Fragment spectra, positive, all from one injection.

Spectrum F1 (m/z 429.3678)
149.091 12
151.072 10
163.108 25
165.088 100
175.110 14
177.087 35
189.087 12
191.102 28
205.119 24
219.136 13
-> Tentative composition C29H49O2+. This scan alone may not settle the call. Some main peaks are unassigned, so the spectrum may be mixed. Observed at 9.7 min.

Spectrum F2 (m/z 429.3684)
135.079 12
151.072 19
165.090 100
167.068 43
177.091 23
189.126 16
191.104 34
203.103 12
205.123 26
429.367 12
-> Tentative composition C29H49O2+. (p = 0.54). Observed at 9.8 min.
Peaks: m/z 135.079 C9H11O+; m/z 165.090 C10H13O2+; m/z 177.091 C11H13O2+; m/z 189.126 C13H17O+; m/z 191.104 C12H15O2+; m/z 205.123 C13H17O2+; m/z 429.367 precursor

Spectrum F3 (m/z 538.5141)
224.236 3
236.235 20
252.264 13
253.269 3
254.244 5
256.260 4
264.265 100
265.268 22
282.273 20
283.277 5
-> Tentatively the lipid Cer 34:1;O2 (C34H67NO3, [M+H]+). This scan alone may not settle the call. (p = 0.62). Observed at 10.5 min.
Peaks: m/z 236.235 C16H30N+; m/z 254.244 C16H32NO+; m/z 264.265 C18H34N+

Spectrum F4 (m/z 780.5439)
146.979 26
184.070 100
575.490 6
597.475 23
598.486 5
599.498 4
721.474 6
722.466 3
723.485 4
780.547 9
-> Tentative composition C42H80NNaO8P+. (p = 0.62). Observed at 10.5 min.
Peaks: m/z 721.474 C39H71NaO8P+; m/z 780.547 precursor

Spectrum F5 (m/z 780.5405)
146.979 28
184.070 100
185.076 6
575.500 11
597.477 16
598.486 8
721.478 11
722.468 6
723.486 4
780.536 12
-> Tentative composition C42H80NNaO8P+. (p = 0.62). Observed at 10.5 min.
Peaks: m/z 721.478 C39H71NaO8P+; m/z 722.468 C38H70NNaO8P+; m/z 723.486 C39H73NaO8P+

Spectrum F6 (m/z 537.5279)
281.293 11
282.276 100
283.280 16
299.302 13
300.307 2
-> [M+H]+ of C34H68N2O2; a weak lead is N-[2-(hexadecanoylamino)ethyl]hexadecanamide, CCCCCCCCCCCCCCCC(=O)NCCNC(=O)CCCCCCCCCCCCCCC or something close to it. (p = 0.68). Observed at 11.3 min.
Candidates for C34H68N2O2 [M+H]+, with the chance of each: N-[2-(hexadecanoylamino)ethyl]hexadecanamide, CCCCCCCCCCCCCCCC(=O)NCCNC(=O)CCCCCCCCCCCCCCC 68%; something else 32%
Peaks: m/z 281.293 C18H37N2+; m/z 282.276 C18H36NO+; m/z 299.302 C18H39N2O+

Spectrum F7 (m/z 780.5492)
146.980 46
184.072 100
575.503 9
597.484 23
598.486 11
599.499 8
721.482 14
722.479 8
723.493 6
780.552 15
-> Tentative composition C42H80NNaO8P+. (p = 0.62). Observed at 12.1 min.
Peaks: m/z 146.980 C2H5NaO4P+; m/z 721.482 C39H71NaO8P+; m/z 723.493 C39H73NaO8P+; m/z 780.552 precursor

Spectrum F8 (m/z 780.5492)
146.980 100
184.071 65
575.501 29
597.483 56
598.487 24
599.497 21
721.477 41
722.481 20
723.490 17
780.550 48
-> C42H80NNaO8P+; most likely C42H80NO8P as [M+Na]+. No structure assigned. (p = 0.74). Observed at 12.1 min.
Peaks: m/z 146.980 C2H5NaO4P+; m/z 721.477 C39H71NaO8P+; m/z 723.490 C39H73NaO8P+; m/z 780.550 precursor

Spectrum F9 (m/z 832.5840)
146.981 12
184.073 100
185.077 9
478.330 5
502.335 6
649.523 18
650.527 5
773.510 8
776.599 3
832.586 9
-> Probably PC 40:7, C48H82NO8P, as [M+H]+. (p = 0.72). Observed at 12.2 min.
Peaks: m/z 773.510 C45H74O8P+; m/z 832.586 precursor

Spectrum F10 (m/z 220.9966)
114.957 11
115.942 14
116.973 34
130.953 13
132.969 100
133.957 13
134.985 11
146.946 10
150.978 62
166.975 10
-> Reads as inorganic or metal-containing ion. (p = 0.80). Observed at 12.4 min.

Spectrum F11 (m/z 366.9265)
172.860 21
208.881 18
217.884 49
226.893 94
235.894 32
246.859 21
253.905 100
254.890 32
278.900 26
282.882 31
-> Reads as inorganic or metal-containing ion. (p = 0.80). Observed at 12.4 min.

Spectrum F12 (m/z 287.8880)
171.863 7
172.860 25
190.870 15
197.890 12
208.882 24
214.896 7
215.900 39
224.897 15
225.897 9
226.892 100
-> Reads as inorganic or metal-containing ion. (p = 0.80). Observed at 12.4 min.

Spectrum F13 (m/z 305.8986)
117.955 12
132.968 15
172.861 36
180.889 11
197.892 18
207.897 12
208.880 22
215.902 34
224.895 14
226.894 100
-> Reads as inorganic or metal-containing ion. (p = 0.80). Observed at 12.4 min.

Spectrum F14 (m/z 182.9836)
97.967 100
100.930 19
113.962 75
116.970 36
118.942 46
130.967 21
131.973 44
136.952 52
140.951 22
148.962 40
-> Reads as inorganic or metal-containing ion. (p = 0.80). Observed at 12.5 min.

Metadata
Organism or sample type: Homo sapiens
Mass spectrometer: maXis
Study design: Plasma from patients with Staphylococcus aureus infection was profiled by untargeted LC-MS/MS to find infection biomarkers.
Run details: material: plasma
Project: S aureus infection biomarkers
